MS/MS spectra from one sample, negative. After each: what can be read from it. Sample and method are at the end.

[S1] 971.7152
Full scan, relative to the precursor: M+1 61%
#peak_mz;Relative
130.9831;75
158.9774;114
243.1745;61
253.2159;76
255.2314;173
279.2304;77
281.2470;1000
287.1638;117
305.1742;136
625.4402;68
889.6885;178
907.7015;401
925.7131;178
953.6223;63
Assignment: Best ion formula, uncertain: C58H99O11-. tR 9.0 min. Energy setting: 35.
Peak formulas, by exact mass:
158.9774 CH3O9-
243.1745 C17H23O-
253.2159 C16H29O2-
255.2314 C16H31O2-
279.2304 C18H31O2-
281.2470 C18H33O2-
287.1638 C18H23O3-
305.1742 C18H25O4-
625.4402 C39H61O6-
889.6885 C57H93O7-
907.7015 C57H95O8-
925.7131 C57H97O9-

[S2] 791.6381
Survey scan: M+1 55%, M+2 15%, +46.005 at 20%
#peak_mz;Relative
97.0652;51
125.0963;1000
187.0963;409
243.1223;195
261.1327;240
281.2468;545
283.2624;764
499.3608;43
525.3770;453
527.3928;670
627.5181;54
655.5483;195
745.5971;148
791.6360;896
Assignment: Ion C48H87O8-, likely [M-H]- of C48H88O8; structure open. Class: Glycerolipids. tR 9.1 min. Energy setting: 35.
Peak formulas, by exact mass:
97.0652 C6H9O-
125.0963 C8H13O-
187.0963 C9H15O4-
243.1223 C12H19O5-
261.1327 C12H21O6-
281.2468 C18H33O2-
283.2624 C18H35O2-
499.3608 C28H51O7-
525.3770 C30H53O7-
527.3928 C30H55O7-
627.5181 C37H71O7-
655.5483 C39H75O7-
745.5971 C46H81O7-
791.6360 C48H87O8- precursor

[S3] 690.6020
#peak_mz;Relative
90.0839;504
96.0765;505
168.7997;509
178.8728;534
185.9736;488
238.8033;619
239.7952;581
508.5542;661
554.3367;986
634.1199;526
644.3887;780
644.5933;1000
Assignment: The ion is C43H80NO5-. This scan alone may not settle the call. Much of the strong signal is not assigned to this ion. tR 9.2 min. Energy setting: 35.

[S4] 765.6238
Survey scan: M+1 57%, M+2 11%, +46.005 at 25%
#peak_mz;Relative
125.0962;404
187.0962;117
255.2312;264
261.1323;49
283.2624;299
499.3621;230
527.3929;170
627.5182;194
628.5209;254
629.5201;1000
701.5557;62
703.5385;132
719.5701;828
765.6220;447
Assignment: Best ion formula, uncertain: C46H85O8-. tR 9.0 min. Energy setting: 35.

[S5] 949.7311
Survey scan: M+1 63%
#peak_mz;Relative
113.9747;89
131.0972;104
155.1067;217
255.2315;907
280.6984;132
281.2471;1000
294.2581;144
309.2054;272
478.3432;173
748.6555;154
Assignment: Best ion formula, uncertain: C56H101O11-. tR 9.1 min. Energy setting: 35.
Peak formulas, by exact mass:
155.1067 C9H15O2-
255.2315 C16H31O2-
281.2471 C18H33O2-
309.2054 C18H29O4-

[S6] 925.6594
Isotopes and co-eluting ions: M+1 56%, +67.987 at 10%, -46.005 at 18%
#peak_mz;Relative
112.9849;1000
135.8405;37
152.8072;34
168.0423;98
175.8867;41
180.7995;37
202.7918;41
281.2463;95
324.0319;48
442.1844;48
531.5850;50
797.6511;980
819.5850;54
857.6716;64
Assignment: Best ion formula, uncertain: C49H95N2NaO10P-. This ion alone may not settle the call. tR 9.0 min. Energy setting: 35.
Peak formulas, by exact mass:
112.9849 C2H2NaO4-
531.5850 C38H75-

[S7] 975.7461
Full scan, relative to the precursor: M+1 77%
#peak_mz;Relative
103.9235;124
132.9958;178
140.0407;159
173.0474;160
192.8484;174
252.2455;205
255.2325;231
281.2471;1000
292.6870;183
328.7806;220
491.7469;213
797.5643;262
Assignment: Best ion formula, uncertain: C58H101O11-. The selected precursor is its M+2 isotope peak. tR 9.1 min. Energy setting: 35.

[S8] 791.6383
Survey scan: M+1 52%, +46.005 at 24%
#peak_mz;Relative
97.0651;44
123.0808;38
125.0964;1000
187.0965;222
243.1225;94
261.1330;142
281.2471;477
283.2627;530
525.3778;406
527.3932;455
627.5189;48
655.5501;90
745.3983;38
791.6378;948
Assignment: Ion C48H87O8-, likely [M-H]- of C48H88O8; structure open. Class: Glycerolipids. tR 9.1 min. Energy setting: 35.
Peak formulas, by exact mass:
97.0651 C6H9O-
125.0964 C8H13O-
187.0965 C9H15O4-
243.1225 C12H19O5-
261.1330 C12H21O6-
281.2471 C18H33O2-
283.2627 C18H35O2-
525.3778 C30H53O7-
527.3932 C30H55O7-
627.5189 C37H71O7-
655.5501 C39H75O7-
791.6378 C48H87O8- precursor

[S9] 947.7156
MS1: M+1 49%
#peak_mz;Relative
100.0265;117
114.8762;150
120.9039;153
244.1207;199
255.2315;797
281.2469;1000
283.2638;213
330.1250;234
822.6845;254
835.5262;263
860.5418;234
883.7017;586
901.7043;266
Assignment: Best ion formula, uncertain: C56H99O11-. This scan alone may not settle the call. tR 9.2 min. Energy setting: 35.
Peak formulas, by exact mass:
255.2315 C16H31O2-
281.2469 C18H33O2-
283.2638 C18H35O2-
883.7017 C55H95O8-
901.7043 C55H97O9-

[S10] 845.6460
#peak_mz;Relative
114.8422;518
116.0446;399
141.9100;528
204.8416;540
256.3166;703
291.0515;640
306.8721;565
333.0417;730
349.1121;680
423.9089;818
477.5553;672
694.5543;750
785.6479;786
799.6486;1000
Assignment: Best ion formula, uncertain: C51H89O9-. This ion alone may not settle the call. Much of the strong signal is not assigned to this ion. tR 9.1 min. Energy setting: 35.

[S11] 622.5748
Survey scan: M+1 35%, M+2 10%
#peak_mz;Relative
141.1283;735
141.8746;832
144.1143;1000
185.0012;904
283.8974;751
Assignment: Best ion formula, uncertain: C39H76NO4-. This scan alone may not settle the call. Much of the strong signal is not assigned to this ion. tR 9.2 min. Energy setting: 35.

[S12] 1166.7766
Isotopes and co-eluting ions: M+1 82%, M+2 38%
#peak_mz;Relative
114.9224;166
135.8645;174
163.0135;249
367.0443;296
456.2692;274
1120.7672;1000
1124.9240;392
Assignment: Best ion formula, uncertain: C60H112NO20-. tR 9.1 min. Energy setting: 35.
Peak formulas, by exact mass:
367.0443 C19H11O8-
456.2692 C34H34N-
1120.7672 C59H110NO18-
Structure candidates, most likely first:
0.11 CCCCCCCCCCCCCC=CC(O)C(COC1OC(CO)C(OC2OC(CO)C(OC3OC(CO)C(O)C(O)C3O)C(O)C2O)C(O)C1O)NC(=O)CCCCCCCCCCCCCCCCCCCCCC as [M+HCOO]-
0.06 CCCCCCCCCCCCCCC=CC(O)C(COC1OC(COC2OC(CO)C(OC3OC(CO)C(O)C(O)C3O)C(O)C2O)C(O)C(O)C1O)NC(=O)CCCCCCCCCCCCCCCCCCCCC as [M+HCOO]-
0.05 CCCCCCCCCCCCCC=CC(O)C(COC1OC(COC2OC(CO)C(OC3OC(CO)C(O)C(O)C3O)C(O)C2O)C(O)C(O)C1O)NC(=O)CCCCCCCCCCCCCCCCCCCCC as [M+CH3COO]-
0.04 iGb3Cer d18:1/22:0, CCCCCCCCCCCCCC=CC(O)C(COC1OC(CO)C(OC2OC(CO)C(O)C(OC3OC(CO)C(O)C(O)C3O)C2O)C(O)C1O)NC(=O)CCCCCCCCCCCCCCCCCCCCC as [M+CH3COO]-
0.04 iGb3Cer d18:1/23:0, CCCCCCCCCCCCCC=CC(O)C(COC1OC(CO)C(OC2OC(CO)C(O)C(OC3OC(CO)C(O)C(O)C3O)C2O)C(O)C1O)NC(=O)CCCCCCCCCCCCCCCCCCCCCC as [M+HCOO]-
0.70 not listed

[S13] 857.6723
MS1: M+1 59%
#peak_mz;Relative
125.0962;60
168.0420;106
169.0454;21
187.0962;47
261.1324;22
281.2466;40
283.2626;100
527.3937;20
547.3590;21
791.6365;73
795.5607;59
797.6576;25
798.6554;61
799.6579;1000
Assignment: Likely the lipid SM 41:2;O2 (C46H91N2O6P, [M+CH3COO]-). tR 9.1 min. Energy setting: 35.
Peak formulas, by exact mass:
125.0962 C8H13O-
168.0420 C4H11NO4P-
187.0962 C9H15O4-
283.2626 C18H35O2-
799.6579 C47H92O7P-

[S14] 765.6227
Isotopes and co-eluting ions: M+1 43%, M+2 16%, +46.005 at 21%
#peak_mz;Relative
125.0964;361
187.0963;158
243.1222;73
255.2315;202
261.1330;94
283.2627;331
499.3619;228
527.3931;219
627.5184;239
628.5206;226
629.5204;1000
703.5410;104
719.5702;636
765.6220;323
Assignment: Best ion formula, uncertain: C46H85O8-. tR 9.1 min. Energy setting: 35.
Peak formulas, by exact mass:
125.0964 C8H13O-
187.0963 C9H15O4-
243.1222 C12H19O5-
255.2315 C16H31O2-
261.1330 C12H21O6-
283.2627 C18H35O2-
499.3619 C28H51O7-
527.3931 C30H55O7-
627.5184 C37H71O7-
765.6220 C46H85O8- precursor

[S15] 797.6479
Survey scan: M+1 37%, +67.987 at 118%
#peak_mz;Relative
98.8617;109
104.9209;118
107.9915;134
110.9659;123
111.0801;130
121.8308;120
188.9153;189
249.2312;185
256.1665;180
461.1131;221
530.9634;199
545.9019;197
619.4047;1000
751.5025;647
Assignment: The ion is C46H90N2O6P-. This ion alone may not settle the call. Much of the strong signal is not assigned to this ion. tR 9.0 min. Energy setting: 35.

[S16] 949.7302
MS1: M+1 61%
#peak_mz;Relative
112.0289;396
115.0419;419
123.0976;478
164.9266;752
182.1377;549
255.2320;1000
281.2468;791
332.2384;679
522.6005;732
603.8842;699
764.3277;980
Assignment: Best ion formula, uncertain: C56H101O11-. This scan alone may not settle the call. Much of the strong signal is not assigned to this ion. tR 9.0 min. Energy setting: 35.

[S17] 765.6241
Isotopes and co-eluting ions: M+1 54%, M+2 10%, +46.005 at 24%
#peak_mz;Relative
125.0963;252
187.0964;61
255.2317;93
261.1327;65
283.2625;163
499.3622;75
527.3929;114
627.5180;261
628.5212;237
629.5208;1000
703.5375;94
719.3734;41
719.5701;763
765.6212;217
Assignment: Best ion formula, uncertain: C46H85O8-. Much of the strong signal is not assigned to this ion. tR 9.1 min. Energy setting: 35.

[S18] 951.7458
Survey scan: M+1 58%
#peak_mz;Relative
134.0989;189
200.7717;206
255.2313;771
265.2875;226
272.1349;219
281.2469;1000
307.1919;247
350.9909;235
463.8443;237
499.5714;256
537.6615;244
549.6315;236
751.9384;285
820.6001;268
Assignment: Best ion formula, uncertain: C56H101O11-. tR 9.2 min. Energy setting: 35.

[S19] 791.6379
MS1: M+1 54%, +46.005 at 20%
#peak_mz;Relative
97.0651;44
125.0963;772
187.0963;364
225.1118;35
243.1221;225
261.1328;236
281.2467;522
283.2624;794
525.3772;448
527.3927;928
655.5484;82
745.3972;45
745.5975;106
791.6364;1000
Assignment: Ion C48H87O8-, likely [M-H]- of C48H88O8; structure open. Class: Glycerolipids. tR 9.2 min. Energy setting: 35.
Peak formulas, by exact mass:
97.0651 C6H9O-
125.0963 C8H13O-
187.0963 C9H15O4-
243.1221 C12H19O5-
261.1328 C12H21O6-
281.2467 C18H33O2-
283.2624 C18H35O2-
525.3772 C30H53O7-
527.3927 C30H55O7-
655.5484 C39H75O7-
745.5975 C46H81O7-
791.6364 C48H87O8- precursor

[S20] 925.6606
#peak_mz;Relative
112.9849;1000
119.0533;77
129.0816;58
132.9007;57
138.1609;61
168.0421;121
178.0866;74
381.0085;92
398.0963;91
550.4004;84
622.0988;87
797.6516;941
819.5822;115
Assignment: Best ion formula, uncertain: C49H95N2NaO10P-. This ion alone may not settle the call. The spectrum may be mixed. tR 9.1 min. Energy setting: 35.
Peak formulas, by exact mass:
112.9849 C2H2NaO4-
178.0866 C10H12NO2-

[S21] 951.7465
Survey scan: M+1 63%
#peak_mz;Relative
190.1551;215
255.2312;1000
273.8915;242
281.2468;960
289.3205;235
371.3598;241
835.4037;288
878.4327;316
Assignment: Best ion formula, uncertain: C56H101O11-. tR 9.2 min. Energy setting: 35.

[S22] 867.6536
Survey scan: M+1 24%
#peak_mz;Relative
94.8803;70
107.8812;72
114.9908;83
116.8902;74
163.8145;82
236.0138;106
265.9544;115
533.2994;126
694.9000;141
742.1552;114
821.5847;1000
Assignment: Best ion formula, uncertain: C47H93N2NaO8P-. This ion alone may not settle the call. tR 9.1 min. Energy setting: 35.

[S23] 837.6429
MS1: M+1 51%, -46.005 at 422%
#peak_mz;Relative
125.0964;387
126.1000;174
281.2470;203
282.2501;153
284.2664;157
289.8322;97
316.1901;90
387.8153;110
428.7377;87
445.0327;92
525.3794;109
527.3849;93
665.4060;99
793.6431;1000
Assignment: The ion is C49H89O10-. This ion alone may not settle the call. tR 9.1 min. Energy setting: 35.

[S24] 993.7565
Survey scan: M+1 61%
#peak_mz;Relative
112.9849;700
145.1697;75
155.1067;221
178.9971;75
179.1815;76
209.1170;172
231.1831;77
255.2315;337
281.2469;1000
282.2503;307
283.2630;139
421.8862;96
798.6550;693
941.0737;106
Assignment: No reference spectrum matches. Formula: undetermined. tR 9.0 min. Energy setting: 35.

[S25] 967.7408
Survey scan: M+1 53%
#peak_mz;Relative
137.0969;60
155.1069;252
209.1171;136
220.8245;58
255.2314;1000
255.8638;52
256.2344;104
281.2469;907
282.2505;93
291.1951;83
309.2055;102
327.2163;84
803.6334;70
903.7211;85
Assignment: Best ion formula, uncertain: C56H103O12-. This ion alone may not settle the call. tR 9.2 min. Energy setting: 35.
Peak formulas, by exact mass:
137.0969 C9H13O-
155.1069 C9H15O2-
209.1171 C12H17O3-
255.2314 C16H31O2-
281.2469 C18H33O2-
291.1951 C18H27O3-
309.2055 C18H29O4-
327.2163 C18H31O5-
803.6334 C49H87O8-
903.7211 C55H99O9-

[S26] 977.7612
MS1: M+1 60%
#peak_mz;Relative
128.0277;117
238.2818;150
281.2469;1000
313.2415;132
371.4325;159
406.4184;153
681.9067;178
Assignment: Best ion formula, uncertain: C65H101O6-. tR 9.2 min. Energy setting: 35.
Peak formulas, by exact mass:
281.2469 C18H33O2-

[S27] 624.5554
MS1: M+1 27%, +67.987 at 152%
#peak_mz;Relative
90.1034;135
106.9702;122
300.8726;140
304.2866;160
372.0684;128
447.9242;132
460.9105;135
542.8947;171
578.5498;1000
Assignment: Best ion formula, uncertain: C38H74NO5-. tR 9.0 min. Energy setting: 35.
Peak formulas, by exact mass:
304.2866 C17H38NO3-
578.5498 C37H72NO3-

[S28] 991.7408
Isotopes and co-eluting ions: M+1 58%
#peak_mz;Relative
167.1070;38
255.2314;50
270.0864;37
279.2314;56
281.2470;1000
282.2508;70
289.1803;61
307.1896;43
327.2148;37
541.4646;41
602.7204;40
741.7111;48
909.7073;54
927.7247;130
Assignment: Best ion formula, uncertain: C58H103O12-. This ion alone may not settle the call. tR 9.1 min. Energy setting: 35.
Peak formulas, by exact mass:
255.2314 C16H31O2-
279.2314 C18H31O2-
281.2470 C18H33O2-
289.1803 C18H25O3-
307.1896 C18H27O4-
741.7111 C50H93O3-
927.7247 C57H99O9-

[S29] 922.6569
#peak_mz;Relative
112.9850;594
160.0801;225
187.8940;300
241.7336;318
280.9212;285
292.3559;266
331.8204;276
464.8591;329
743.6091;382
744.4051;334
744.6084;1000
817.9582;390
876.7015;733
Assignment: Best ion formula, uncertain: C52H93NO10P-. This scan alone may not settle the call. Much of the strong signal is not assigned to this ion. The spectrum may be mixed. tR 9.2 min. Energy setting: 35.

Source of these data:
Organism: Homo sapiens
Acquired on: Obitrap ID-X Tribrid
Sample: method: HILIC, negative ESI, metabolomics; material: tibial bone; clinical group: deceased body donor; decomposition stage: Fresh; time: 2-10 days (fresh, pre-placement)
Dataset: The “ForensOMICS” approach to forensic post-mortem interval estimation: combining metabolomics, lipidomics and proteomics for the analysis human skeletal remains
